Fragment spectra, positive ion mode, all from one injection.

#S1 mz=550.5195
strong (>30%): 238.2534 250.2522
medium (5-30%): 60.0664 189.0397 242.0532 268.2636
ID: A weak lead: Cer 35:2;O2, C35H67NO3, [M+H]+. The spectrum may be mixed. RT = 822 s Energy setting: 30.
Annotated peaks: 268.2636 C17H34NO+ | 250.2522 C17H32N+ | 238.2534 C16H32N+

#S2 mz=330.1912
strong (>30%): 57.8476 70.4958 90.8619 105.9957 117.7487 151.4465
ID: Ion formula probably C16H28NO6+. This scan alone may not settle the call. Some main peaks are unassigned, so the spectrum may be mixed. RT = 820 s Energy setting: 30.

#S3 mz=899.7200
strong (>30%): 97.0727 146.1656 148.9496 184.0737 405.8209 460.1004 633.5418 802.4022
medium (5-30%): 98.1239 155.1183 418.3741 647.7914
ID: Ion formula probably C51H100N2O8P+. This scan alone may not settle the call. RT = 821 s Energy setting: 30.

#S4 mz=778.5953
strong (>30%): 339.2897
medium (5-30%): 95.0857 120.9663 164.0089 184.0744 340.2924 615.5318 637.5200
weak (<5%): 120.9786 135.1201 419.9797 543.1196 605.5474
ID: Ion formula probably C42H85NO9P+. RT = 820 s Energy setting: 30.
Annotated peaks: 615.5318 C40H71O4+ | 339.2897 C21H39O3+ | 184.0744 C12H10NO+ | 95.0857 C7H11+

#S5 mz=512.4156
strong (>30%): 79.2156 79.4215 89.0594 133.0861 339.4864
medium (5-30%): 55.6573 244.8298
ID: Ion formula probably C26H58NO8+. RT = 822 s Energy setting: 30.
Annotated peaks: 133.0861 C6H13O3+ | 89.0594 C4H9O2+
Candidates for C26H54O8 [M+NH4]+, with the chance of each: 0.26 Dodecylheptaglycol, CCCCCCCCCCCCOCCOCCOCCOCCOCCOCCOCCO | 0.03 CCCCCCOCCOCCOCCOCCOCCOCCOCCOCCCCCC | 0.71 something else

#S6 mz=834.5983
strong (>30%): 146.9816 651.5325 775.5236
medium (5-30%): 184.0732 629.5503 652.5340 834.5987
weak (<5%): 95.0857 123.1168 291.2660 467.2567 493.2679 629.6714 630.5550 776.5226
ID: Ion formula probably C46H86NNaO8P+. RT = 821 s Energy setting: 30.
Annotated peaks: 834.5987 precursor | 775.5236 C43H77NaO8P+ loss of C3H9N | 629.5503 C41H73O4+ | 146.9816 C2H5NaO4P+

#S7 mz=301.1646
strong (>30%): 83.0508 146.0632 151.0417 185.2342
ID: Ion formula probably C15H25O6+. This ion alone may not settle the call. Some main peaks are unassigned, so the spectrum may be mixed. RT = 819 s Energy setting: 30.

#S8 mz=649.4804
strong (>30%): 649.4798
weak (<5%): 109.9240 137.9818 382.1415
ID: Ion formula C40H66NaO5+; adduct and structure open. This ion alone may not settle the call. RT = 821 s Energy setting: 30.

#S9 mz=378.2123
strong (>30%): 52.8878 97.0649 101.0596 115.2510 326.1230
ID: Ion formula C17H32NO8+; adduct and structure open. This scan alone may not settle the call. Some main peaks are unassigned, so the spectrum may be mixed. RT = 823 s Energy setting: 30.

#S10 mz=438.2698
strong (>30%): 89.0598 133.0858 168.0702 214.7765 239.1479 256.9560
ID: Ion formula probably C20H40NO9+. This scan alone may not settle the call. The spectrum may be mixed. RT = 820 s Energy setting: 30.
Annotated peaks: 239.1479 C10H23O6+ | 133.0858 C6H13O3+ | 89.0598 C4H9O2+

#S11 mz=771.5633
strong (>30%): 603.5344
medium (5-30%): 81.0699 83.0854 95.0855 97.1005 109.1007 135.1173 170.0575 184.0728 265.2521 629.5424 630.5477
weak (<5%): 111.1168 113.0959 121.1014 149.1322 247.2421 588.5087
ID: Ion formula probably C42H80N2O8P+. This ion alone may not settle the call. RT = 819 s Energy setting: 30.
Annotated peaks: 603.5344 C39H71O4+ | 265.2521 C18H33O+ | 247.2421 C18H31+ | 184.0728 C5H15NO4P+ | 170.0575 C4H13NO4P+ | 135.1173 C10H15+ | 121.1014 C9H13+ | 109.1007 C8H13+ | 97.1005 C7H13+ | 95.0855 C7H11+ | 83.0854 C6H11+ | 81.0699 C6H9+

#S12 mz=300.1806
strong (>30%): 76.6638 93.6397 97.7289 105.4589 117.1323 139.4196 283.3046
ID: Ion formula probably C15H26NO5+. This ion alone may not settle the call. Some main peaks are unassigned, so the spectrum may be mixed. RT = 819 s Energy setting: 30.

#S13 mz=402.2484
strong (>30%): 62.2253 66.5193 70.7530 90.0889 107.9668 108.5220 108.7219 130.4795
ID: Ion formula probably C20H36NO7+. This ion alone may not settle the call. Some main peaks are unassigned, so the spectrum may be mixed. RT = 819 s Energy setting: 30.

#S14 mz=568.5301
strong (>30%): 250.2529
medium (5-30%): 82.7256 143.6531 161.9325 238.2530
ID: Likely the lipid Cer 35:1;O3 (C35H69NO4, [M+H]+). RT = 821 s Energy setting: 30.
Annotated peaks: 250.2529 C17H32N+ | 238.2530 C16H32N+

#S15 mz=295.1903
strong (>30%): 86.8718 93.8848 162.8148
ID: Ion formula probably C17H27O4+. This scan alone may not settle the call. Some main peaks are unassigned, so the spectrum may be mixed. The spectrum may be mixed. RT = 819 s Energy setting: 30.

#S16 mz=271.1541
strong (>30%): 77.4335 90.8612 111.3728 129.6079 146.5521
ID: Ion formula probably C14H23O5+. This ion alone may not settle the call. Some main peaks are unassigned, so the spectrum may be mixed. RT = 820 s Energy setting: 30.

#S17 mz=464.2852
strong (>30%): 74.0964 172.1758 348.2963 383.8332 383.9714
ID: Ion formula probably C22H42NO9+. This ion alone may not settle the call. Some main peaks are unassigned, so the spectrum may be mixed. The spectrum may be mixed. RT = 820 s Energy setting: 30.

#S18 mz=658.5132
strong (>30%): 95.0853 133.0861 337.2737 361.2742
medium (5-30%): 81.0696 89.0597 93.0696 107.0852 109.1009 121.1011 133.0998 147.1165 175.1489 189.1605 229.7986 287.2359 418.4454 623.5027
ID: Low-mass fragments fit 147.1165 C11H15+, 133.0861 C6H13O3+, 121.1011 C9H13+, 109.1009 C8H13+, 107.0852 C8H11+, 95.0853 C7H11+, 93.0696 C7H9+, 89.0597 C4H9O2+, 81.0696 C6H9+. The spectrum may be mixed. RT = 821 s Energy setting: 30.

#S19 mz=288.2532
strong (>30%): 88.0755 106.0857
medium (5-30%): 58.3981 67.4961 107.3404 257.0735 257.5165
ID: Likely formula C16H33NO3 ([M+H]+, ion C16H34NO3+). RT = 820 s Energy setting: 30.
Annotated peaks: 106.0857 C4H12NO2+ | 88.0755 C4H10NO+
Candidates for C16H33NO3 [M+H]+, with the chance of each: 0.32 Lauryl diethanolamide, CCCCCCCCCCCC(=O)N(CCO)CCO | 0.68 something else

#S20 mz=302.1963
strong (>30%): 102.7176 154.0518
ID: Ion formula probably C15H28NO5+. This scan alone may not settle the call. Some main peaks are unassigned, so the spectrum may be mixed. RT = 820 s Energy setting: 30.

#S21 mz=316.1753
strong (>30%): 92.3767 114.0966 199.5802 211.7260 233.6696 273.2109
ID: Ion formula probably C15H26NO6+. This ion alone may not settle the call. Some main peaks are unassigned, so the spectrum may be mixed. The spectrum may be mixed. RT = 819 s Energy setting: 30.

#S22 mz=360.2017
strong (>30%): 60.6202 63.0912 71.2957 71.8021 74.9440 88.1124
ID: Ion formula probably C17H30NO7+. This ion alone may not settle the call. Some main peaks are unassigned, so the spectrum may be mixed. The spectrum may be mixed. RT = 820 s Energy setting: 30.

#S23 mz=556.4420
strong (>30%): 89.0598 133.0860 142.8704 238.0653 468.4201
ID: Likely formula C28H58O9 ([M+NH4]+, ion C28H62NO9+). Class: Organooxygen compounds. RT = 822 s Energy setting: 30.
Annotated peaks: 133.0860 C6H13O3+ | 89.0598 C4H9O2+
Candidates for C28H58O9 [M+NH4]+, with the chance of each: 0.30 Octaethylene glycol monododecyl ether, CCCCCCCCCCCCOCCOCCOCCOCCOCCOCCOCCOCCO | 0.05 CCCCCCOCCOCCOCCOCCOCCOCCOCCOCCOCCCCCC | 0.05 CCCCCCCOCCOCCOCCOCCOCCOCCOCCOCCOCCCCC | 0.60 something else

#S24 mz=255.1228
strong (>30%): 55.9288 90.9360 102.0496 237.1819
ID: Ion formula probably C13H19O5+. This scan alone may not settle the call. Some main peaks are unassigned, so the spectrum may be mixed. The spectrum may be mixed. RT = 820 s Energy setting: 30.

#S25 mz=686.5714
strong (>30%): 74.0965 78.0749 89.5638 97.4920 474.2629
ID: Ion formula probably C43H76NO5+. This scan alone may not settle the call. Some main peaks are unassigned, so the spectrum may be mixed. RT = 819 s Energy setting: 30.

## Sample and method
Source: Caenorhabditis elegans
MS platform: Thermo Orbitrap ID-X Tribrid
Material: whole worms (day 1 adults)
Medium: NGM plates with OP50, 51 mM NaCl
Method: positive mode lipidomics, C18
Genotype: wild type
Time: day 1 adult
Sample: sample source: C.Elegans tissue
Project: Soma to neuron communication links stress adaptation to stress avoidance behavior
